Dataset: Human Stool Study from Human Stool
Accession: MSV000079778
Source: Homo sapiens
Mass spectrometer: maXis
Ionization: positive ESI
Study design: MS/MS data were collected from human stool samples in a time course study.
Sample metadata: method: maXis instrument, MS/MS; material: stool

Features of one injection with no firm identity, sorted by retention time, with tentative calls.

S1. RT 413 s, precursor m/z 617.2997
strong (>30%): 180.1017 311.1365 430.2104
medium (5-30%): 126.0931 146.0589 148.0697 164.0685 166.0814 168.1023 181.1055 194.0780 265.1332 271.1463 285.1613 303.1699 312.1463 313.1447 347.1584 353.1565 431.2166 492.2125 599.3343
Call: Ion C34H41N4O7+, likely [M+H]+ of C34H40N4O7; structure open. This scan alone may not settle the call.

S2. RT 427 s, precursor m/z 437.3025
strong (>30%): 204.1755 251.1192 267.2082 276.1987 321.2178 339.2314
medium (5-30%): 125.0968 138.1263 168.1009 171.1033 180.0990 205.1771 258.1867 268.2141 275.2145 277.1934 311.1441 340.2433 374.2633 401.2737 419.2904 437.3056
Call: Mass differences fit H2O to 419.2904. Ion formula probably C24H41N2O5+.

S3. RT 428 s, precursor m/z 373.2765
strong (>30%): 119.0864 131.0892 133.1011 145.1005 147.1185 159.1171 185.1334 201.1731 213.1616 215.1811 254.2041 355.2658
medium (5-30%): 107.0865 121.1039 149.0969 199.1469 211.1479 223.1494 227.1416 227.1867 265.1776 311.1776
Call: Mass differences fit H2O to 355.2658. Ion formula probably C24H37O3+.

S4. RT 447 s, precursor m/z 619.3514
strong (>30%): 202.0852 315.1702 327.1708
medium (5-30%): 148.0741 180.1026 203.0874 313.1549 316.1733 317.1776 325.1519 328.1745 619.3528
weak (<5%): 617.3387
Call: Likely Stercobilinogen, CCC1C(=O)NC(Cc2[nH]c(Cc3[nH]c(CC4NC(=O)C(C)C4CC)c(C)c3CCC(=O)O)c(CCC(=O)O)c2C)C1C (C33H48N4O6, [M+Na]+).
Structure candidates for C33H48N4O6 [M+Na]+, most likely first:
  Stercobilinogen, CCC1C(=O)NC(Cc2[nH]c(Cc3[nH]c(CC4NC(=O)C(C)C4CC)c(C)c3CCC(=O)O)c(CCC(=O)O)c2C)C1C, p=0.75
  other, p=0.25

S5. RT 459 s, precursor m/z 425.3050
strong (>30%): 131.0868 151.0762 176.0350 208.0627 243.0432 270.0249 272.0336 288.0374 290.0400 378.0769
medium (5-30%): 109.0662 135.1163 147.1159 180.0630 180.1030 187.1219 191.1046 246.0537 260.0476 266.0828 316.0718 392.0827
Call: Ion formula probably C28H41O3+. This ion alone may not settle the call. Much of the strong signal is not assigned to this ion.

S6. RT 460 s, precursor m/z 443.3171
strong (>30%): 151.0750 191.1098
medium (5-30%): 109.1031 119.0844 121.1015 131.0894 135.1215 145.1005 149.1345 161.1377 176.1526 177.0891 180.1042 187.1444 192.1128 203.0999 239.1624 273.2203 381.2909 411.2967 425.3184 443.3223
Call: Ion formula probably C28H43O4+. This scan alone may not settle the call. Much of the strong signal is not assigned to this ion.

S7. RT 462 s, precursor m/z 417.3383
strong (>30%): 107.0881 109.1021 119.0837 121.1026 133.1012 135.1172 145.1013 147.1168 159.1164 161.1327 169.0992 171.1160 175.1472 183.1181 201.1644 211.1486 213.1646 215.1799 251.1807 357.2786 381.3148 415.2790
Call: Mass differences fit 2 H2O to 381.3148. [M+H-2H2O]+ of C27H48O5; a weak lead is 5beta-cholestane-3alpha,7alpha,12alpha,24,26-pentol, CC(CO)C(O)CCC(C)C1CCC2C3C(O)CC4CC(O)CCC4(C)C3CC(O)C12C or something close to it. Class: Steroids and steroid derivatives.

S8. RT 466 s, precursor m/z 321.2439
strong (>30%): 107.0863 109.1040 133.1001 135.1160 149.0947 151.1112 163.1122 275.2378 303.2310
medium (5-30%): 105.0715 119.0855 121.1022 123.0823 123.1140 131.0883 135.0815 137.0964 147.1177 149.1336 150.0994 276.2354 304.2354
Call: Mass differences fit H2O to 303.2310, CH2O2 to 275.2378. [M+H]+ of C20H32O3; a weak lead is 12,15-Epoxy-13,14-dimethyloctadeca-12,14,16-trienoic acid, CC=Cc1oc(CCCCCCCCCCC(=O)O)c(C)c1C or something close to it.
Structure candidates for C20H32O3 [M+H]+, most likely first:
  12,15-Epoxy-13,14-dimethyloctadeca-12,14,16-trienoic acid, CC=Cc1oc(CCCCCCCCCCC(=O)O)c(C)c1C, p=0.54
  6-Oxocativic acid, CC1=CC(=O)C2C(C)(C)CCCC2(C)C1CCC(C)CC(=O)O, p=0.06
  other, p=0.40

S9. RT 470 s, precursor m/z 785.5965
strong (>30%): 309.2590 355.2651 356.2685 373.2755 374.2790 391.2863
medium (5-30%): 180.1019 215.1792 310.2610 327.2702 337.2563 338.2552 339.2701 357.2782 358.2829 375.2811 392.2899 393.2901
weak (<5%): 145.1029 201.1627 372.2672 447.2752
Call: Ion formula probably C48H81O8+. This scan alone may not settle the call.
Structure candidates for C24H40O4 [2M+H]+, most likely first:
  Deoxycholic acid, CC(CCC(=O)O)C1CCC2C3CCC4CC(O)CCC4(C)C3CC(O)C12C, p=0.30
  ChenoDeoxyCholic acid, CC(CCC(=O)O)C1CCC2C3C(O)CC4CC(O)CCC4(C)C3CCC12C, p=0.11
  Hyodeoxycholic acid, CC(CCC(=O)O)C1CCC2C3CC(O)C4CC(O)CCC4(C)C3CCC12C, p=0.04
  CC(CCC(=O)O)C1CCC2C3CCC4CC(O)CCC4(C)C3C(O)CC12C, p=0.03
  1beta,3alpha-Dihydroxy-5beta-cholan-24-oic Acid, CC(CCC(=O)O)C1CCC2C3CCC4CC(O)CC(O)C4(C)C3CCC12C, p=0.03
  other, p=0.49

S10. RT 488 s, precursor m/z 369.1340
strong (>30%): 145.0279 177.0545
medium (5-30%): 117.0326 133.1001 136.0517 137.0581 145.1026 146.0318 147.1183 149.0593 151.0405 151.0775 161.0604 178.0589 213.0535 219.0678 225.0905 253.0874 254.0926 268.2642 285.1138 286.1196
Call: Likely curcumin, COc1cc(C=CC(=O)CC(=O)C=Cc2ccc(O)c(OC)c2)ccc1O (C21H20O6, [M+H]+).
Structure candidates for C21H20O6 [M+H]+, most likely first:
  curcumin, COc1cc(C=CC(=O)CC(=O)C=Cc2ccc(O)c(OC)c2)ccc1O, p=0.82
  other, p=0.18

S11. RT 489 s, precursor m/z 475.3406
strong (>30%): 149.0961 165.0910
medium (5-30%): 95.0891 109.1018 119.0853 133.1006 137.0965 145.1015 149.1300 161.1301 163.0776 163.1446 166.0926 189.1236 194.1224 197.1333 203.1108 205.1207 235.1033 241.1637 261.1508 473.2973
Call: Ion formula probably C29H47O5+.

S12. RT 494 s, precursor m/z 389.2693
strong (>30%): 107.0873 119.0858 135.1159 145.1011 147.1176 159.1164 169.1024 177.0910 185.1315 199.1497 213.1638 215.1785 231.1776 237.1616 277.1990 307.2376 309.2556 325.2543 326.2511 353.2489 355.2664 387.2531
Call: Mass differences fit 2 H2O to 353.2489, CH2O2 + H2O to 325.2543. Assigned ions: 325.2543 C23H33O+, 147.1176 C11H15+. Tentatively 3,12-Diketocholanic acid, CC(CCC(=O)O)C1CCC2C3CCC4CC(=O)CCC4(C)C3CC(=O)C12C (C24H36O4, [M+H]+).
Structure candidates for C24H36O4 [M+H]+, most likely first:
  3,12-Diketocholanic acid, CC(CCC(=O)O)C1CCC2C3CCC4CC(=O)CCC4(C)C3CC(=O)C12C, p=0.62
  other, p=0.38

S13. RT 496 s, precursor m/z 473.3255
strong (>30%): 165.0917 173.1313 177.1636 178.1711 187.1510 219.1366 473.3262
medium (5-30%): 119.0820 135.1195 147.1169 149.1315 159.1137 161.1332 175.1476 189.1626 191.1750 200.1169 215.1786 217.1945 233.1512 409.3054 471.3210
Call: Mass differences fit CH2O2 + H2O to 409.3054. Peaks explained: 177.1636 C13H21+, 165.0917 C10H13O2+. Ion formula probably C29H45O5+.

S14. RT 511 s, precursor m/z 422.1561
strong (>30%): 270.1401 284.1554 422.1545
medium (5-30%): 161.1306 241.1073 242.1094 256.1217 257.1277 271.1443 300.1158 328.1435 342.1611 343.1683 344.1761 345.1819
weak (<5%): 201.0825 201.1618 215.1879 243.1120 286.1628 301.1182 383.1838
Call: Assigned ions: 345.1819 C19H25N2O4+, 344.1761 C19H23FN3O2+, 328.1435 C18H19FN3O2+, 284.1554 C17H19FN3+, 241.1073 C13H18FOS+, 161.1306 C12H17+. [M+H]+ of C20H24FN3O4S; a weak lead is CC(C)c1nc(N(C)S(C)(=O)=O)nc(-c2ccc(F)cc2)c1C=CC1OCCO1 or something close to it.

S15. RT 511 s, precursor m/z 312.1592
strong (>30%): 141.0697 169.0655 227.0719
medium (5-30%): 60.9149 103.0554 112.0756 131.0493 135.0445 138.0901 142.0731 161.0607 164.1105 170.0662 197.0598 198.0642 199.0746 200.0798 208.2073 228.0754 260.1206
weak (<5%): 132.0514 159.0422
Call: Ion formula probably C19H22NO3+. This scan alone may not settle the call.

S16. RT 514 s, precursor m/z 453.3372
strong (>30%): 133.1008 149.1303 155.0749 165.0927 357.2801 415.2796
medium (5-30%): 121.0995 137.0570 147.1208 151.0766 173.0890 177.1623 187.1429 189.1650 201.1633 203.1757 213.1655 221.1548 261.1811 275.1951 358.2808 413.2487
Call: Peaks explained: 357.2801 C24H37O2+, 201.1633 C15H21+, 177.1623 C13H21+, 165.0927 C10H13O2+, 151.0766 C9H11O2+, 133.1008 C10H13+. Ion formula probably C30H45O3+. Much of the strong signal is not assigned to this ion.

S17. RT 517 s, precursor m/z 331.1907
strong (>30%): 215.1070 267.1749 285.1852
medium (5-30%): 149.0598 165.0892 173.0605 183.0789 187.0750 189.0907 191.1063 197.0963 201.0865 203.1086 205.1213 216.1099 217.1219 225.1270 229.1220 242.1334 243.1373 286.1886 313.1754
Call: Mass differences fit CH2O2 to 285.1852, CH2O2 + H2O to 267.1749. Tentatively Carnosol, CC(C)c1cc2c(c(O)c1O)C13CCCC(C)(C)C1CC2OC3=O (C20H26O4, [M+H]+). Class: Prenol lipids.
Structure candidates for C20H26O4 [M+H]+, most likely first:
  Carnosol, CC(C)c1cc2c(c(O)c1O)C13CCCC(C)(C)C1CC2OC3=O, p=0.63
  CC(C)c1cc2c(c(O)c1O)C1C3CCC(C)(C)C1CC2OC3=O, p=0.05
  CC(C)c1cc(O)c2c(c1O)C1CC3C(C)(C)CCCC23C(=O)O1, p=0.04
  CC(C)C1=CC(=O)C2=C(CCC3C(C)(C)CCCC23C(=O)O)C1=O, p=0.03
  other, p=0.25

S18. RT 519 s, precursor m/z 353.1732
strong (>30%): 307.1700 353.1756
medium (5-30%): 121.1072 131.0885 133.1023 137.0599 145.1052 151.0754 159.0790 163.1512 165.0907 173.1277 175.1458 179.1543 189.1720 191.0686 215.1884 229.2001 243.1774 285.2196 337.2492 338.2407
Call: The ion is C20H26NaO4+. This ion alone may not settle the call. Much of the strong signal is not assigned to this ion.

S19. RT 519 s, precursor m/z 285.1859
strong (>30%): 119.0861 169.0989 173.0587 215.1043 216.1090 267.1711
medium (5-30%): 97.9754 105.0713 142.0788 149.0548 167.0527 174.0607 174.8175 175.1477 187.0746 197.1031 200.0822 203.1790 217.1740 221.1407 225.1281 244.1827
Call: Ion formula probably C19H25O2+. Much of the strong signal is not assigned to this ion.

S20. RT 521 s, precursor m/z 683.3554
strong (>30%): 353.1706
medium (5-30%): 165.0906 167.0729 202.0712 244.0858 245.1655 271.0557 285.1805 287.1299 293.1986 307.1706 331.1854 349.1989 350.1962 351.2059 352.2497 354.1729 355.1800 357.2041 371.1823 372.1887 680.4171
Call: Tentatively Carnosol, CC(C)c1cc2c(c(O)c1O)C13CCCC(C)(C)C1CC2OC3=O (C20H26O4, [2M+Na]+). This ion alone may not settle the call.

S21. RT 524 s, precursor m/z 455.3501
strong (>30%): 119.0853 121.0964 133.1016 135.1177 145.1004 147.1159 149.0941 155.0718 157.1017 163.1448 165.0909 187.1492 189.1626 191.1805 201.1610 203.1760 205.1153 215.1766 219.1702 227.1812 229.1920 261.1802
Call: Ion formula probably C30H47O3+.

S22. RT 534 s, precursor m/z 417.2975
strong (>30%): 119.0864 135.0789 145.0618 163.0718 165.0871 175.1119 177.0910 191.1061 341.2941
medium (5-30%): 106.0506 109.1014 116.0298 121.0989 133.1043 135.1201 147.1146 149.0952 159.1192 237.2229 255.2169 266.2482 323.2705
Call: Ion C21H41N2O6+, likely [M+H]+ of C21H40N2O6; structure open. This scan alone may not settle the call.
Structure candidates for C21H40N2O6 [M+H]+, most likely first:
  CCCCCCCCCCCCCC(O)CC(=O)NCC(=O)NC(CO)C(=O)O (in silico), p=0.09
  CC(C)CCCCCCCCCCC(O)CC(=O)NCC(=O)NC(CO)C(=O)O (in silico), p=0.05
  other, p=0.86
